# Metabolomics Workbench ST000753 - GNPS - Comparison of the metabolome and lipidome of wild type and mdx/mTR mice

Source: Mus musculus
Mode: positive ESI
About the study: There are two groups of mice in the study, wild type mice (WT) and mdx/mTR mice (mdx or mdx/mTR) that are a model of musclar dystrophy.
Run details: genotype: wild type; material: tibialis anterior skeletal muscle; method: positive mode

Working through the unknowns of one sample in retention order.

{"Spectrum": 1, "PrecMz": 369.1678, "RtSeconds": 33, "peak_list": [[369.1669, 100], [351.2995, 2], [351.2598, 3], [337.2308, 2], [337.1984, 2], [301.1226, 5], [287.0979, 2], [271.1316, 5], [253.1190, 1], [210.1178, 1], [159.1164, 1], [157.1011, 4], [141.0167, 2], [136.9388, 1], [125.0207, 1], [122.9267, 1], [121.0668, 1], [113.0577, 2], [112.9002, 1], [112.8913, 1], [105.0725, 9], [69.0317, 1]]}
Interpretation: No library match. No formula scored well. Fragments with one fitting formula: 159.1164 C12H15+, 157.1011 C12H13+.

{"Spectrum": 2, "PrecMz": 460.2690, "RtSeconds": 38, "peak_list": [[460.2697, 100, "C26H38NO6+ precursor"], [443.2055, 14], [425.2641, 1], [415.2109, 41, "C24H31O6+ (loss of C2H7N)"], [295.1179, 1], [281.1382, 4, "C15H21O5+ (loss of C11H17NO)"], [135.0804, 7, "C9H11O+"], [129.0536, 1], [119.0858, 29, "C9H11+"], [107.0870, 1]]}
Interpretation: Ion formula probably C26H38NO6+. Confidence 0.59.

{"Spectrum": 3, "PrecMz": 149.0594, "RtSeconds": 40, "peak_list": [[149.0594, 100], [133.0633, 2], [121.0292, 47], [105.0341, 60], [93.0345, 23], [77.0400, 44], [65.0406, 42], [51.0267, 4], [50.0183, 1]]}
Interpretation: Ion formula probably C9H9O2+. This spectrum alone may not be enough to confirm it.

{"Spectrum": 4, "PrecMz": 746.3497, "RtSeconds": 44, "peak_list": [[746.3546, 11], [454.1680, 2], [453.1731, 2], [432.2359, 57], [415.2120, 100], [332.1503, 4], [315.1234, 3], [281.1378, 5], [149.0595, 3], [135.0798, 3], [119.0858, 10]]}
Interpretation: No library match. Tentative formulas, best first: C35H57NO14P+ 0.19. Fragments with one fitting formula: 119.0858 C9H11+.

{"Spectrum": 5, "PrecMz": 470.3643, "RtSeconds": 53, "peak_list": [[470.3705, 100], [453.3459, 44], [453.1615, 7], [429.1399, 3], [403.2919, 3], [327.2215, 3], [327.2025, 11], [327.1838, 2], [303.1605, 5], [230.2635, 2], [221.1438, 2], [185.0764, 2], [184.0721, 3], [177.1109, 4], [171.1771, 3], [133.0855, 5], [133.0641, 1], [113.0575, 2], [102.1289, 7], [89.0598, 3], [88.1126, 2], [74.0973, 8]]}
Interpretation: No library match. No formula scored well. Fragments with one fitting formula: 89.0598 C4H9O2+, 74.0973 C4H12N+.

{"Spectrum": 6, "PrecMz": 426.3448, "RtSeconds": 56, "peak_list": [[426.3412, 100, "C21H48NO7+ precursor"], [409.3853, 5], [409.3161, 74, "C21H45O7+ (loss of NH3)"], [409.2598, 5], [409.2280, 3], [409.1990, 4], [391.3123, 3], [283.1991, 2], [283.1736, 23, "C12H27O7+ (loss of C9H21N)"], [239.1499, 3, "C10H23O6+ (loss of C11H25NO)"], [215.2126, 5], [177.1122, 5, "C8H17O4+"], [175.0203, 2], [149.0234, 2], [133.0831, 7], [89.0599, 6, "C4H9O2+"], [88.1149, 3], [71.0904, 4]]}
Interpretation: Tentatively CCCCCCCCCOCCOCCOCCOCCOCCOCCO (C21H44O7, [M+NH4]+). Confidence 0.50.
Chance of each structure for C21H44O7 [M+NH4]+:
50% CCCCCCCCCOCCOCCOCCOCCOCCOCCO
50% other

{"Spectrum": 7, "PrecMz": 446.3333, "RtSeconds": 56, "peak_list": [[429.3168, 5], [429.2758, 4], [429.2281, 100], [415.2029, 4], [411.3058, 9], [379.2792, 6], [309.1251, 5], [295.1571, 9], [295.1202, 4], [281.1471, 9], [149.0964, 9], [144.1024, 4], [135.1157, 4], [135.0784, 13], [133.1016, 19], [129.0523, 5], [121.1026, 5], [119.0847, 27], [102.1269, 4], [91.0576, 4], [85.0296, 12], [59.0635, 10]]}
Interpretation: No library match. No formula scored well. Fragments with one fitting formula: 149.0964 C10H13O+, 133.1016 C10H13+, 119.0847 C9H11+.

{"Spectrum": 8, "PrecMz": 542.3240, "RtSeconds": 60, "peak_list": [[542.3244, 100, "C28H49NO7P+ precursor"], [525.1796, 13], [524.3156, 4, "C28H47NO6P+ (loss of H2O)"], [469.1171, 9], [413.0505, 1], [230.2462, 23, "C14H32NO+"], [184.0729, 39, "C5H15NO4P+"], [125.0000, 1], [86.0962, 1]]}
Interpretation: Likely the lipid LPC 20:5 (C28H48NO7P, [M+H]+). Confidence 0.77.

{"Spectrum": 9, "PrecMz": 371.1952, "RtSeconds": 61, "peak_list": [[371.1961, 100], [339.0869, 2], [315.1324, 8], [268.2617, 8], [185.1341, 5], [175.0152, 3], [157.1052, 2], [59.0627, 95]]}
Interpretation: Ion formula probably C21H27N2O4+. This ion alone may not settle the call.

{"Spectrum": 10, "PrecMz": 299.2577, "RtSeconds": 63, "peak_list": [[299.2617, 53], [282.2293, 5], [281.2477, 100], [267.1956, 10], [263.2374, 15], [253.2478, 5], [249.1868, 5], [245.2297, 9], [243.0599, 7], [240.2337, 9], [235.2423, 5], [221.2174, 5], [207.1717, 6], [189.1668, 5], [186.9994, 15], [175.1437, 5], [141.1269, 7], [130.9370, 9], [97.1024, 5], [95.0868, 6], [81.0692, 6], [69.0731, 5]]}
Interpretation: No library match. Tentative formulas, best first: C18H35O3+ 0.91. Assuming C18H35O3+: main product ions: 281.2477 C18H33O2+, 263.2374 C18H31O+, 235.2423 C17H31+, 141.1269 C9H17O+, 81.0692 C6H9+. Losses from the precursor: H2O to 281.2477, 2 H2O to 263.2374.

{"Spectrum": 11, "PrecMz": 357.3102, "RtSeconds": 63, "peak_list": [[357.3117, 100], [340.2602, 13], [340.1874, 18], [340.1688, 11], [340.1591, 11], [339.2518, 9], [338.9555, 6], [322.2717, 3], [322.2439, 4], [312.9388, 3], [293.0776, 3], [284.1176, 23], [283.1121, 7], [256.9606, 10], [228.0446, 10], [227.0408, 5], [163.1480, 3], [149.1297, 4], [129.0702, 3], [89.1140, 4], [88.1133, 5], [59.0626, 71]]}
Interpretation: Ion formula probably C20H41N2O3+. This ion alone may not settle the call.

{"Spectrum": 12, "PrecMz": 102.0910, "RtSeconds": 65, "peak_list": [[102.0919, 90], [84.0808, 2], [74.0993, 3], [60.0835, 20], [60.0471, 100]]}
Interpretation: Ion formula probably C5H12NO+.

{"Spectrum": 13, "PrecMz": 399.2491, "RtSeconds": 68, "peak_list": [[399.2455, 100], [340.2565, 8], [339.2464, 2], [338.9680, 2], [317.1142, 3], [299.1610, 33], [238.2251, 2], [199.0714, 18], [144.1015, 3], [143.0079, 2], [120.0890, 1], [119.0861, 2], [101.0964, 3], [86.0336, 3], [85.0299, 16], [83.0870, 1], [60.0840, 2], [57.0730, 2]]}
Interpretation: Ion formula C18H40O7P+; adduct and structure open. A better scan would help confirm this.

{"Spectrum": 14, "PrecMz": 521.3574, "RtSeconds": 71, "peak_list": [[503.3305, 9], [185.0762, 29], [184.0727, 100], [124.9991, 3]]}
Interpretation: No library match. Tentative formulas, best first: C29H49N2O6+ 0.15.

{"Spectrum": 15, "PrecMz": 548.2739, "RtSeconds": 71, "peak_list": [[548.2742, 100, "C27H44NNaO7P+ precursor"], [505.2318, 27, "C25H39NaO7P+ (loss of C2H5N)"], [487.2294, 1], [407.2549, 11, "C25H36NaO3+ (loss of C2H8NO4P)"], [385.2719, 7], [164.0080, 3, "C2H8NNaO4P+"], [120.9655, 2]]}
Interpretation: A weak lead: LPE 22:6, C27H44NO7P, [M+Na]+. Confidence 0.67.
